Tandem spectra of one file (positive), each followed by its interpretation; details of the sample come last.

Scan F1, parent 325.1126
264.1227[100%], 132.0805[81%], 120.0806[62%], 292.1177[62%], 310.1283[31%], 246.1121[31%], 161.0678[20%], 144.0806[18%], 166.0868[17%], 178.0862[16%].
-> Small ions: 144.0806 C10H10N+, 132.0805 C9H10N+, 120.0806 C8H10N+. Commonly read as 120.0806 (phenylalanine immonium), though other structures fit. Retention 0.6 min.

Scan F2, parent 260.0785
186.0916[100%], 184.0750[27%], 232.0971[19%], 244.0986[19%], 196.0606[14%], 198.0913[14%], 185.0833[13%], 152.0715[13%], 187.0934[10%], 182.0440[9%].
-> Unknown. Retention 0.6 min.

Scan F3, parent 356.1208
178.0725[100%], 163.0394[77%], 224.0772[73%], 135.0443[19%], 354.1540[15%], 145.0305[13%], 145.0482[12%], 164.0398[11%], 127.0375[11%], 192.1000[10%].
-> Ion formula probably C13H18N5O7+. Estimated probability 0.55. Retention 0.8 min.
Chance of each structure for C13H17N5O7 [M+H]+: CC(Nc1nc(O)c2ncn(C3OC(CO)C(O)C3O)c2n1)C(=O)O, p=0.46; not listed, p=0.54
Peaks: 127.0375: C4H5N3O2+•; 135.0443: C8H7O2+; 163.0394: C9H7O3+; 178.0725: C7H8N5O+; 224.0772: C8H10N5O3+

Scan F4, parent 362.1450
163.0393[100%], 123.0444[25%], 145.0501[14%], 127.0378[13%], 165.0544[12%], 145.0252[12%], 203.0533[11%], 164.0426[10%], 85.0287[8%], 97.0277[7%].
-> C15H24NO9+; most likely C15H20O9 as [M+NH4]+. No structure assigned. Estimated probability 0.74. Retention 1.3 min.
Chance of each structure for C15H20O9 [M+NH4]+: O=C(C=Cc1ccc(O)c(O)c1)OCC(O)C(O)C(O)C(O)CO (in silico), p=0.18; not listed, p=0.82
Peaks: 85.0287: C4H5O2+; 97.0277: C5H5O2+; 123.0444: C7H7O2+; 145.0501: C6H9O4+; 163.0393: C9H7O3+; 165.0544: C9H9O3+

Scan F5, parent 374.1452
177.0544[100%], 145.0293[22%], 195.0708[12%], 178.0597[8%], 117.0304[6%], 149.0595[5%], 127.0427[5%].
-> C16H24NO9+; most likely C16H20O9 as [M+NH4]+. No structure assigned. Another ion of the same compound would help confirm this. Estimated probability 0.83. Retention 2.9 min.
Peaks: 145.0293: C9H5O2+; 149.0595: C9H9O2+; 177.0544: C10H9O3+

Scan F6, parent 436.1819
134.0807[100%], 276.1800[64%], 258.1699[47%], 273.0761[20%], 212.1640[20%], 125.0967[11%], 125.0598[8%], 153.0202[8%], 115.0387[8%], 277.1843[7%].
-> Ion formula probably C18H30NO11+. Another ion of the same compound would help confirm this. Estimated probability 0.81. Retention 3.0 min.
Peaks: 115.0387: C5H7O3+; 125.0598: C7H9O2+; 125.0967: C8H13O+; 212.1640: C12H22NO2+; 258.1699: C13H24NO4+; 273.0761: C15H13O5+; 276.1800: C13H26NO5+

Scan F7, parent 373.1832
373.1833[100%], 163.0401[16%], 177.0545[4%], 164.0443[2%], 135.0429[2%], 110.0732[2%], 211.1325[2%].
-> Ion formula probably C16H30NaO8+. Another ion of the same compound would help confirm this. Retention 3.1 min.

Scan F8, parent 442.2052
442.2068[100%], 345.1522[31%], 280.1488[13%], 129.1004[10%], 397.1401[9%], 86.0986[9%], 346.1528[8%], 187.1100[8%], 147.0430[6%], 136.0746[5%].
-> C19H33NNaO9+; most likely C19H33NO9 as [M+Na]+. No structure assigned. A better scan would help confirm this. Estimated probability 0.90. Retention 3.7 min.
Peaks: 136.0746: C8H10NO+; 147.0430: C9H7O2+; 187.1100: C11H16NaO+; 345.1522: C14H26NaO8+; 442.2068: precursor

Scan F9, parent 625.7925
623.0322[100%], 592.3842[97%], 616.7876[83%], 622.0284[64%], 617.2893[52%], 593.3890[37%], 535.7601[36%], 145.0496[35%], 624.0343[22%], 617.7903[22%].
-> Small ions: 145.0496 C6H9O4+. Retention 3.8 min.

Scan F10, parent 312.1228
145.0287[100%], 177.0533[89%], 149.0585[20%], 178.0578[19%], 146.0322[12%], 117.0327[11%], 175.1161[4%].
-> Formula candidates: C10H22N3O6S+, score 0.48. Retention 3.9 min.

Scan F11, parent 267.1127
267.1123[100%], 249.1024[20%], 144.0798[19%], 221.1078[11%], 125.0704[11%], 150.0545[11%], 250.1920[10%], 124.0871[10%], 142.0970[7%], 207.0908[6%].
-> C16H15N2O2+; most likely C16H14N2O2 as [M+H]+. No structure assigned. Estimated probability 0.76. Retention 3.9 min.
Chance of each structure for C16H14N2O2 [M+H]+: OCc1ccc(C2=NCCc3c2[nH]c2ccccc32)o1 (in silico), p=0.13; not listed, p=0.87
Peaks: 125.0704: C6H9N2O+; 144.0798: C10H10N+; 150.0545: C8H8NO2+; 207.0908: C14H11N2+; 221.1078: C15H13N2+; 249.1024: C16H13N2O+; 267.1123: precursor

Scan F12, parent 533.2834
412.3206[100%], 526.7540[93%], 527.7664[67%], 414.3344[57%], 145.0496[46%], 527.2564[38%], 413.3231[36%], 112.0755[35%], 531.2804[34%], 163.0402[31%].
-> Small ions: 145.0496 C6H9O4+, 112.0755 C6H10NO+. Retention 4.0 min.

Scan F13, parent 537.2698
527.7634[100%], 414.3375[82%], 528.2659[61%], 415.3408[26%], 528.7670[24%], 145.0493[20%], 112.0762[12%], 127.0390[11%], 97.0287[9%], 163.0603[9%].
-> Small ions: 163.0603 C6H11O5+, 145.0493 C6H9O4+, 127.0390 C6H7O3+, 97.0287 C5H5O2+. Retention 4.1 min.

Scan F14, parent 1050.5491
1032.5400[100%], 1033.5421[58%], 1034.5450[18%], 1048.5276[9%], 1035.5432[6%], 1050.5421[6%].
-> C50H84NO22+; most likely C25H40O11 as [2M+NH4]+. No structure assigned. Another ion of the same compound would help confirm this. Estimated probability 0.74. Retention 4.1 min.
Peaks: 1032.5400: C50H82NO21+; 1033.5421: C50H83NO21+•; 1050.5421: precursor

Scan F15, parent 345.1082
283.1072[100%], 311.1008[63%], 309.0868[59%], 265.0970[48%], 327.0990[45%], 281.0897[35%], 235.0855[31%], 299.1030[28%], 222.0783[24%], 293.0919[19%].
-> C17H17N2O6+; most likely C17H16N2O6 as [M+H]+. No structure assigned. Estimated probability 0.84. Retention 4.2 min.
Peaks: 222.0783: C14H10N2O+•; 235.0855: C15H11N2O+; 265.0970: C16H13N2O2+; 281.0897: C13H15NO6+•; 283.1072: C16H15N2O3+; 299.1030: C16H15N2O4+; 309.0868: C17H13N2O4+

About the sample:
Source given for the study: food metagenome
Acquired on: maXis
Sample metadata: material: food; extract: ethanol-water; method: C18 reverse phase, positive ESI, maXis Impact HD
Data set: GFOP - Food - Plate1-26;28
